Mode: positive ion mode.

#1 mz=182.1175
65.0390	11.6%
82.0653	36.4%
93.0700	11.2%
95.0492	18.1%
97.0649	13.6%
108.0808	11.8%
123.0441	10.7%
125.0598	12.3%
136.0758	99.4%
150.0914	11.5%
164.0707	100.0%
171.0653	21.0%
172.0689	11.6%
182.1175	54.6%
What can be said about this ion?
Ion formula C10H16NO2+; adduct and structure open. RT = 186 s.
Assigned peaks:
m/z 65.0390 C5H5+
m/z 82.0653 C5H8N+
m/z 93.0700 C7H9+ loss of C3H7NO2
m/z 95.0492 C6H7O+ loss of C4H9NO
m/z 97.0649 C6H9O+ loss of C4H7NO
m/z 108.0808 C7H10N+ loss of C3H6O2
m/z 123.0441 C7H7O2+ loss of C3H9N
m/z 125.0598 C7H9O2+ loss of C3H7N
m/z 136.0758 C8H10NO+ loss of C2H6O
m/z 150.0914 C9H12NO+ loss of CH4O
m/z 182.1175 precursor

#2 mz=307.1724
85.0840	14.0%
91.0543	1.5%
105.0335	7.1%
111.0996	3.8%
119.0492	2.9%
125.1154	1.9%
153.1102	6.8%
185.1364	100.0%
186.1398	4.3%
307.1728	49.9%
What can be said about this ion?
Candidate ion formulas, none certain: C18H27O2S+ (65% of fragment height). If right, neutral C18H26O2S, [M+H]+. Under C18H27O2S+: fragments: 185.1364 C11H21S+, 105.0335 C7H5O+. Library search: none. RT = 185 s

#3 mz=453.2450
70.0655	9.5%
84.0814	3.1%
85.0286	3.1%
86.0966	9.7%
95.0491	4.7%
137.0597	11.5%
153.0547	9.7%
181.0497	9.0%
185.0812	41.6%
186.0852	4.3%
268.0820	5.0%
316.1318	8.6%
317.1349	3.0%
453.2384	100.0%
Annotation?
Low-mass fragments fit 153.0547 C8H9O3+, 95.0491 C6H7O+, 86.0966 C5H12N+, 85.0286 C4H5O2+, 84.0814 C5H10N+, 70.0655 C4H8N+. Commonly read as 86.0966 (leucine or isoleucine immonium), 70.0655 (proline immonium), though other structures fit. No formula scored well. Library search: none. RT = 186 s

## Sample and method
Species: Homo sapiens
Instrument: Q Exactive
Study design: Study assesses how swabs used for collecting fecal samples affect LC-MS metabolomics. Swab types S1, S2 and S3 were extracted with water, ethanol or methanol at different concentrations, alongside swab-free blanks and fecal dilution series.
This injection: extract: 50% methanol; method: C18 RP-UHPLC Q Exactive positive; material: feces; swab type: S2
Data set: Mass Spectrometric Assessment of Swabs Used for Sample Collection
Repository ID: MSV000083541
